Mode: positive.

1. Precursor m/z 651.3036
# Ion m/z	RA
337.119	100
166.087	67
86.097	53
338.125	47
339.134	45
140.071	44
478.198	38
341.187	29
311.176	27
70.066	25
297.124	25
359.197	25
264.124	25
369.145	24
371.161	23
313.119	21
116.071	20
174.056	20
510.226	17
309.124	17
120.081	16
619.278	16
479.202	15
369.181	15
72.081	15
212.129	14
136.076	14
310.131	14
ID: Likely formula C34H42N4O9 ([M+H]+, ion C34H43N4O9+). Estimated probability 0.85. Retention 2.8 min.
Peaks: 70.066 C4H8N+; 72.081 C4H10N+; 86.097 C5H12N+; 116.071 C5H10NO2+; 120.081 C8H10N+; 136.076 C8H10NO+; 140.071 C7H10NO2+; 166.087 C9H12NO2+; 174.056 C10H8NO2+; 212.129 C11H18NO3+; 264.124 C14H18NO4+; 297.124 C17H17N2O3+; 309.124 C18H17N2O3+; 310.131 C18H18N2O3+•; 311.176 C19H23N2O2+; 313.119 C17H17N2O4+; 337.119 C19H17N2O4+; 339.134 C19H19N2O4+; 341.187 C20H25N2O3+; 359.197 C20H27N2O4+; 369.145 C20H21N2O5+; 369.181 C21H25N2O4+; 371.161 C20H23N2O5+; 478.198 C26H28N3O6+ loss of C8H15NO3; 510.226 C27H32N3O7+ loss of C7H11NO2; 619.278 C33H39N4O8+ loss of CH4O

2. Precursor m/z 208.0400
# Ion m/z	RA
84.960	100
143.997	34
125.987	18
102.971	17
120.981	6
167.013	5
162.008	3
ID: Probably not a sample metabolite as such: calcium adduct ion, CaC7H10N3O2+. Estimated probability 0.80. Retention 2.8 min.

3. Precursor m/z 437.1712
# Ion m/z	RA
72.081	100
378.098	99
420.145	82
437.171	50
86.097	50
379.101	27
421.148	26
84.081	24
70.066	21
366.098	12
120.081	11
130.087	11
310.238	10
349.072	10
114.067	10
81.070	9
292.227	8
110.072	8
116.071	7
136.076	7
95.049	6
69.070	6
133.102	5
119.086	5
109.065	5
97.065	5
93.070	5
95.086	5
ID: Best ion formula, uncertain: C24H25N2O6+. Estimated probability 0.82. Retention 2.9 min.
Peaks: 69.070 C5H9+; 70.066 C4H8N+; 72.081 C4H10N+; 81.070 C6H9+; 84.081 C5H10N+; 86.097 C5H12N+; 93.070 C7H9+; 95.049 C6H7O+; 95.086 C7H11+; 97.065 C6H9O+; 109.065 C7H9O+; 116.071 C5H10NO2+; 119.086 C9H11+; 120.081 C8H10N+; 130.087 C6H12NO2+; 133.102 C10H13+; 136.076 C8H10NO+; 349.072 C20H13O6+ loss of C4H12N2; 366.098 C20H16NO6+ loss of C4H9N; 378.098 C21H16NO6+ loss of C3H9N; 420.145 C24H22NO6+ loss of NH3; 437.171 precursor

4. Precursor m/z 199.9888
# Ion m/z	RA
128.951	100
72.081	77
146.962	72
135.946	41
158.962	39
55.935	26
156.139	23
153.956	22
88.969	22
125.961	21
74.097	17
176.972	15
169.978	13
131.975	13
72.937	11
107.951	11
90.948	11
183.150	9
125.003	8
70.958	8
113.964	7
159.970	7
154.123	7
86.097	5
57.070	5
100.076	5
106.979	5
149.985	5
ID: Reads as inorganic or metal-containing ion. Estimated probability 0.80. Retention 2.9 min.

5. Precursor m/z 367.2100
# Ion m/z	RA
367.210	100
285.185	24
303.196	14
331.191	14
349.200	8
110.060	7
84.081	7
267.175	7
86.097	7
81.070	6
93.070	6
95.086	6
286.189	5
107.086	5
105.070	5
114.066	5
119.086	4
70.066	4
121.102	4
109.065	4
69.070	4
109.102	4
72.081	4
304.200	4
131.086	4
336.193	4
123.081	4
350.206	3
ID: Mass differences fit H2O to 349.200. Fragments with one fitting formula: 131.086 C10H11+, 123.081 C8H11O+, 121.102 C9H13+, 119.086 C9H11+, 114.066 C4H8N3O+, 110.060 C6H8NO+, 109.102 C8H13+, 109.065 C7H9O+, 107.086 C8H11+, 105.070 C8H9+, 95.086 C7H11+, 93.070 C7H9+, 86.097 C5H12N+, 84.081 C5H10N+, 81.070 C6H9+, 72.081 C4H10N+, 70.066 C4H8N+, 69.070 C5H9+. Commonly read as 86.097 (leucine or isoleucine immonium), 84.081 (lysine or pipecolate immonium), 70.066 (proline immonium), though other structures fit. Formula: undetermined. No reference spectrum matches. Retention 2.9 min.

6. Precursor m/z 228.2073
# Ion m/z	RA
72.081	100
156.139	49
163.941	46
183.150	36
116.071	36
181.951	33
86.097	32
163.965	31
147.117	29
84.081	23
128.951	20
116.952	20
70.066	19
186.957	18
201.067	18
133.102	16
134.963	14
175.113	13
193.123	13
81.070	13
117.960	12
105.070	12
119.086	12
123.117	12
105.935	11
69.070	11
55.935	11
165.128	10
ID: Best ion formula, uncertain: C12H26N3O+. This spectrum alone may not be enough to confirm it. Retention 2.9 min.

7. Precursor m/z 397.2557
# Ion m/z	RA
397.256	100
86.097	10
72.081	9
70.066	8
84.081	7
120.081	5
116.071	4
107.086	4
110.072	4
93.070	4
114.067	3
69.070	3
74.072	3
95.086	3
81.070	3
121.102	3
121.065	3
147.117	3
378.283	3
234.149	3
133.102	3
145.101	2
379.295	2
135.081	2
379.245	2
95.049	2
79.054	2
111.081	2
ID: Mass differences fit H2O to 379.245. Formula candidates: C18H33N6O4+, score 0.54. Top candidate: [M+H]+ of C18H32N6O4. Under C18H33N6O4+: main product ions: 379.245 C18H31N6O3+, 234.149 C14H20NO2+, 147.117 C11H15+, 145.101 C11H13+, 135.081 C9H11O+, 133.102 C10H13+, 121.102 C9H13+, 121.065 C8H9O+, 120.081 C8H10N+, 116.071 C5H10NO2+, 114.067 C4H8N3O+, 111.081 C7H11O+, 110.072 C5H8N3+, 107.086 C8H11+, 95.086 C7H11+, 95.049 C6H7O+, 93.070 C7H9+, 86.097 C5H12N+, 84.081 C5H10N+, 81.070 C6H9+, 79.054 C6H7+, 72.081 C4H10N+, 70.066 C4H8N+, 69.070 C5H9+. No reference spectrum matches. Retention 2.9 min.

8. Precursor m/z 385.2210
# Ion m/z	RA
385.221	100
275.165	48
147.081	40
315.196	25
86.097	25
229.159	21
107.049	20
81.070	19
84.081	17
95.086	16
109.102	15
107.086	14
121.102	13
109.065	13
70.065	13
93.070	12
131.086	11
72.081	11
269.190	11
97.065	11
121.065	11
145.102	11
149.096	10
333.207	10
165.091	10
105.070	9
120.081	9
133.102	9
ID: Fragments with one fitting formula: 149.096 C10H13O+, 145.102 C11H13+, 133.102 C10H13+, 131.086 C10H11+, 121.102 C9H13+, 121.065 C8H9O+, 120.081 C8H10N+, 109.102 C8H13+, 109.065 C7H9O+, 107.086 C8H11+, 107.049 C7H7O+, 105.070 C8H9+, 97.065 C6H9O+, 95.086 C7H11+, 93.070 C7H9+, 86.097 C5H12N+, 84.081 C5H10N+, 81.070 C6H9+, 72.081 C4H10N+, 70.065 C4H8N+. Commonly read as 120.081 (phenylalanine immonium), 86.097 (leucine or isoleucine immonium), 84.081 (lysine or pipecolate immonium), though other structures fit. Formula: undetermined. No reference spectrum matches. Retention 2.9 min.

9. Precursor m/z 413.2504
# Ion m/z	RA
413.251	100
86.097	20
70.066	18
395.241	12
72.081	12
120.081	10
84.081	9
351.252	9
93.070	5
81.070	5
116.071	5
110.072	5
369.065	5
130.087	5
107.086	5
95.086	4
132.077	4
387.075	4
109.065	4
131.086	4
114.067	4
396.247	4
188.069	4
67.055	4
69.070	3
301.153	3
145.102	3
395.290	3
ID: Mass differences fit H2O to 395.241. Fragments with one fitting formula: 145.102 C11H13+, 131.086 C10H11+, 130.087 C6H12NO2+, 120.081 C8H10N+, 116.071 C5H10NO2+, 114.067 C4H8N3O+, 110.072 C5H8N3+, 109.065 C7H9O+, 107.086 C8H11+, 95.086 C7H11+, 93.070 C7H9+, 86.097 C5H12N+, 84.081 C5H10N+, 81.070 C6H9+, 72.081 C4H10N+, 70.066 C4H8N+, 69.070 C5H9+, 67.055 C5H7+. Commonly read as 120.081 (phenylalanine immonium), 110.072 (histidine immonium), 86.097 (leucine or isoleucine immonium), though other structures fit. Formula candidates: C17H37N2O9+, score 0.23. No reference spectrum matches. Retention 2.9 min.

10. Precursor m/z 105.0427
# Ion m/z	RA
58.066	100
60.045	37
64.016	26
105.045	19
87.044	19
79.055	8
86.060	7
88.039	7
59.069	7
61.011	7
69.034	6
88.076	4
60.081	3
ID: Ion formula C4H6N2Na+; adduct and structure open. This ion alone may not settle the call. Some main peaks are unassigned, so the spectrum may be mixed. Retention 2.9 min.

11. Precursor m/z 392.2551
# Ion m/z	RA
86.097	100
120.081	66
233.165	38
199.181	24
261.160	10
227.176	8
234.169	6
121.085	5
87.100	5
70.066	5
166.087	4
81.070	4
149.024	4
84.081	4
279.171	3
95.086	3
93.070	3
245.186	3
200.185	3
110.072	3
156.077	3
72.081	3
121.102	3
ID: Tentatively Phe-Leu-Ile, CCC(C)C(NC(=O)C(CC(C)C)NC(=O)C(N)Cc1ccccc1)C(=O)O or a related isomer (C21H33N3O4, [M+H]+). Class: Polypeptides. Estimated probability 0.52. Retention 2.9 min.
Peaks: 70.066 C4H8N+; 81.070 C6H9+; 86.097 C5H12N+; 120.081 C8H10N+; 149.024 C8H5O3+; 166.087 C9H12NO2+; 199.181 C11H23N2O+ loss of C10H11NO3; 227.176 C12H23N2O2+ loss of C9H11NO2; 233.165 C14H21N2O+ loss of C7H13NO3; 261.160 C15H21N2O2+ loss of C6H13NO2

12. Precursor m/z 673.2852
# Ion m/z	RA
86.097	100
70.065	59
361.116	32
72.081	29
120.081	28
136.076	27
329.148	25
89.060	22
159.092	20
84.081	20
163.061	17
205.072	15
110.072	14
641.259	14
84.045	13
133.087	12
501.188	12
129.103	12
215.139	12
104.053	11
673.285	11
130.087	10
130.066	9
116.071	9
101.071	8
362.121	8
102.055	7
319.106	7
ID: Likely formula C34H42N4O9 ([M+Na]+, ion C34H42N4NaO9+). Estimated probability 0.72. Retention 2.9 min.
Peaks: 70.065 C4H8N+; 72.081 C4H10N+; 84.045 C4H6NO+; 84.081 C5H10N+; 86.097 C5H12N+; 101.071 C4H9N2O+; 102.055 C4H8NO2+; 110.072 C5H8N3+; 116.071 C5H10NO2+; 120.081 C8H10N+; 129.103 C6H13N2O+; 130.066 C9H8N+; 130.087 C6H12NO2+; 136.076 C8H10NO+; 159.092 C10H11N2+; 163.061 C6H11O5+; 215.139 C10H19N2O3+; 319.106 C17H16N2NaO3+; 641.259 C33H38N4NaO8+ loss of CH4O; 673.285 precursor

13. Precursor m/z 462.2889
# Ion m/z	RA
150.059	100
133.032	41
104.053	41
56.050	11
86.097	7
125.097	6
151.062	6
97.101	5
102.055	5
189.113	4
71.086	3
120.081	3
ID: Best ion formula, uncertain: C23H44NO6S+. Estimated probability 0.72. Retention 2.9 min.
Peaks: 56.050 C3H6N+; 86.097 C5H12N+; 97.101 C7H13+; 102.055 C4H8NO2+; 104.053 C4H10NS+; 125.097 C8H13O+; 133.032 C5H9O2S+; 150.059 C5H12NO2S+; 189.113 C9H17O4+

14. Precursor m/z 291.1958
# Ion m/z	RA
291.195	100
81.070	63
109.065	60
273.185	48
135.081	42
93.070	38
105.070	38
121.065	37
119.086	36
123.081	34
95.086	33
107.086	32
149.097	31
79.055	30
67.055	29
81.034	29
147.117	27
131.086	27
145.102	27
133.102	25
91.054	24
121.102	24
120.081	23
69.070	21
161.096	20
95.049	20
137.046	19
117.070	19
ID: Mass differences fit H2O to 273.185. Fragments with one fitting formula: 149.097 C10H13O+, 147.117 C11H15+, 145.102 C11H13+, 135.081 C9H11O+, 133.102 C10H13+, 131.086 C10H11+, 123.081 C8H11O+, 121.102 C9H13+, 121.065 C8H9O+, 119.086 C9H11+, 117.070 C9H9+, 109.065 C7H9O+, 107.086 C8H11+, 105.070 C8H9+, 95.086 C7H11+, 95.049 C6H7O+, 93.070 C7H9+, 91.054 C7H7+, 81.070 C6H9+, 81.034 C5H5O+, 79.055 C6H7+, 69.070 C5H9+, 67.055 C5H7+. Commonly read as 91.054 (benzyl or tropylium), though other structures fit. Formula: undetermined. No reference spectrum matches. Retention 2.9 min.

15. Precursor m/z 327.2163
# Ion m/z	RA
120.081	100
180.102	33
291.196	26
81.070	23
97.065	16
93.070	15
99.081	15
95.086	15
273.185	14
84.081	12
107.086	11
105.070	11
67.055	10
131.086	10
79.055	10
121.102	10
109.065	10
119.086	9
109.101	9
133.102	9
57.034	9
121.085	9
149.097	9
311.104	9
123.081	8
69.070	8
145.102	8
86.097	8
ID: Mass differences fit 2 H2O to 291.196, 3 H2O to 273.185. Fragments with one fitting formula: 149.097 C10H13O+, 145.102 C11H13+, 133.102 C10H13+, 131.086 C10H11+, 123.081 C8H11O+, 121.102 C9H13+, 120.081 C8H10N+, 119.086 C9H11+, 109.101 C8H13+, 109.065 C7H9O+, 107.086 C8H11+, 105.070 C8H9+, 99.081 C6H11O+, 97.065 C6H9O+, 95.086 C7H11+, 93.070 C7H9+, 86.097 C5H12N+, 84.081 C5H10N+, 81.070 C6H9+, 79.055 C6H7+, 69.070 C5H9+, 67.055 C5H7+, 57.034 C3H5O+. Commonly read as 120.081 (phenylalanine immonium), though other structures fit. Formula: undetermined. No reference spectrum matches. Retention 2.9 min.

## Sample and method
Sample origin: Mus musculus
Mass spectrometer: Q-Exactive
Preparation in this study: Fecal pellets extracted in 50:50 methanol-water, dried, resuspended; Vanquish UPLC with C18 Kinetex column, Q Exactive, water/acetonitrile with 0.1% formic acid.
Material: feces
Title: assorted dataset
